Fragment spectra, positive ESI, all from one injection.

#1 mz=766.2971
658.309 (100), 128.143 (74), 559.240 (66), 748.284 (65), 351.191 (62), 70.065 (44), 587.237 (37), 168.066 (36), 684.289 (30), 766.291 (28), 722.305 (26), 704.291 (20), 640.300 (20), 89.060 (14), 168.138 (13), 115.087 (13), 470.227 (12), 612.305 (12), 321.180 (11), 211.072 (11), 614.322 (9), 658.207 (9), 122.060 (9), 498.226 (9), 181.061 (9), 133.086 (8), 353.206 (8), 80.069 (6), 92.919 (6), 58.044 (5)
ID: Precursor loses H2O to 748.284, CO2 to 722.305. Fragments with one fitting formula: 168.066 C8H10NO3+, 133.086 C6H13O3+, 128.143 C8H18N+, 115.087 C5H11N2O+, 89.060 C4H9O2+, 70.065 C4H8N+. Observed at 5.1 min.

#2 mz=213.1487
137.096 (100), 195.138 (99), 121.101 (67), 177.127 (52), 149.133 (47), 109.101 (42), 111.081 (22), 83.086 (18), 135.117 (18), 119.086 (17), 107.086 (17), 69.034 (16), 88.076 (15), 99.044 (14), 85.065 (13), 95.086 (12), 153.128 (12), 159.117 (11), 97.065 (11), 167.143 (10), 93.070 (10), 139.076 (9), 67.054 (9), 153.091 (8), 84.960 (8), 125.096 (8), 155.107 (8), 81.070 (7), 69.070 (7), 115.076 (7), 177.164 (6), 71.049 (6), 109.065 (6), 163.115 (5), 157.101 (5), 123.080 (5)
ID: Precursor loses H2O to 195.138, 2 H2O to 177.127, C2H4O2 to 153.128, CH2O2 + H2O to 149.133. Fragments with one fitting formula: 167.143 C11H19O+, 153.128 C10H17O+, 149.133 C11H17+, 137.096 C9H13O+, 135.117 C10H15+, 125.096 C8H13O+, 123.080 C8H11O+, 121.101 C9H13+, 115.076 C6H11O2+, 111.081 C7H11O+, 109.101 C8H13+, 109.065 C7H9O+, 107.086 C8H11+, 99.044 C5H7O2+, 97.065 C6H9O+, 95.086 C7H11+, 93.070 C7H9+, 85.065 C5H9O+, 83.086 C6H11+, 81.070 C6H9+, 71.049 C4H7O+, 69.070 C5H9+, 69.034 C4H5O+, 67.054 C5H7+. Observed at 5.2 min.

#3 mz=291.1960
173.081 (100), 89.060 (46), 163.133 (38, C8H19O3+ (C10H8 lost)), 155.070 (31, C8H11O3+ (C10H16 lost)), 111.044 (28, C6H7O2+ (C12H20O lost)), 291.196 (21, precursor), 145.123 (19, C8H17O2+ (C10H10O lost)), 273.186 (19, C18H25O2+ (H2O lost)), 107.071 (18, C4H11O3+ (C14H16 lost)), 101.060 (17, C5H9O2+ (C13H18O lost)), 101.097 (11, C6H13O+ (C12H14O2 lost)), 163.112 (11, C11H15O+ (C7H12O2 lost)), 57.070 (10, C4H9+), 55.055 (10, C4H7+), 215.143 (8, C15H19O+ (C3H8O2 lost)), 189.127 (8, C13H17O+ (C5H10O2 lost)), 129.055 (8, C6H9O3+ (C12H18 lost)), 231.175 (8, C16H23O+ (C2H4O2 lost)), 74.096 (8), 83.049 (8, C5H7O+), 95.086 (7, C7H11+ (C11H16O3 lost)), 81.070 (6, C6H9+), 109.065 (6, C7H9O+ (C11H18O2 lost)), 119.086 (6, C9H11+ (C9H16O3 lost)), 217.106 (5), 107.086 (5, C8H11+ (C10H16O3 lost)), 109.102 (5, C8H13+ (C10H14O3 lost)), 93.070 (5, C7H9+ (C11H18O3 lost)), 83.086 (5, C6H11+), 191.143 (5, C13H19O+ (C5H8O2 lost)), 111.081 (5, C7H11O+ (C11H16O2 lost)), 177.127 (5, C12H17O+ (C6H10O2 lost)), 123.081 (5, C8H11O+ (C10H16O2 lost)), 149.096 (5, C10H13O+ (C8H14O2 lost)), 157.086 (4, C8H13O3+ (C10H14 lost)), 145.102 (4, C11H13+ (C7H14O3 lost))
ID: Ion formula C18H27O3+; adduct and structure open. Observed at 5.5 min.

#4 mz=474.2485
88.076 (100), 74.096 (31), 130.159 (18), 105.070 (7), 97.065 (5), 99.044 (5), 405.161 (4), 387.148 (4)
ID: Candidate ion formulas, none certain: C26H36NO7+ (score 0.52, explains 92%); C19H41NO10P+ (score 0.12, explains 92%). If C26H36NO7+: main product ions: 105.070 C8H9+, 99.044 C5H7O2+, 97.065 C6H9O+. Observed at 6.3 min.

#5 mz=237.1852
237.185 (100, precursor), 172.977 (35), 219.175 (31, C15H23O+ (H2O lost)), 137.096 (25, C9H13O+ (C6H12O lost)), 109.101 (23, C8H13+ (C7H12O2 lost)), 121.101 (22, C9H13+ (C6H12O2 lost)), 179.143 (19, C12H19O+ (C3H6O lost)), 95.086 (19, C7H11+ (C8H14O2 lost)), 161.133 (18, C12H17+ (C3H8O2 lost)), 201.164 (17, C15H21+ (2 H2O lost)), 177.164 (17, C13H21+ (C2H4O2 lost)), 107.086 (17, C8H11+ (C7H14O2 lost)), 177.127 (15, C12H17O+ (C3H8O lost)), 151.112 (14, C10H15O+ (C5H10O lost)), 111.081 (13, C7H11O+ (C8H14O lost)), 123.080 (11, C8H11O+ (C7H14O lost)), 159.117 (11, C12H15+ (C3H10O2 lost)), 190.988 (9), 69.070 (9, C5H9+ (C10H16O2 lost)), 175.148 (9, C13H19+ (C2H6O2 lost)), 135.117 (9, C10H15+ (C5H10O2 lost)), 81.070 (8, C6H9+ (C9H16O2 lost)), 93.070 (7, C7H9+ (C8H16O2 lost)), 119.086 (7, C9H11+ (C6H14O2 lost)), 123.117 (7, C9H15+ (C6H10O2 lost)), 125.964 (6), 131.951 (6), 145.101 (6), 125.096 (6, C8H13O+ (C7H12O lost)), 85.065 (6, C5H9O+ (C10H16O lost)), 59.049 (6, C3H7O+ (C12H18O lost)), 154.967 (6), 99.080 (6, C6H11O+ (C9H14O lost)), 83.085 (5, C6H11+ (C9H14O2 lost)), 179.107 (5, C11H15O2+ (C4H10 lost)), 143.975 (5)
ID: Ion formula C15H25O2+; adduct and structure open. Observed at 6.6 min.

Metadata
Source given for the study: Cyanobacteria
Mass spectrometer: Q Exactive
Study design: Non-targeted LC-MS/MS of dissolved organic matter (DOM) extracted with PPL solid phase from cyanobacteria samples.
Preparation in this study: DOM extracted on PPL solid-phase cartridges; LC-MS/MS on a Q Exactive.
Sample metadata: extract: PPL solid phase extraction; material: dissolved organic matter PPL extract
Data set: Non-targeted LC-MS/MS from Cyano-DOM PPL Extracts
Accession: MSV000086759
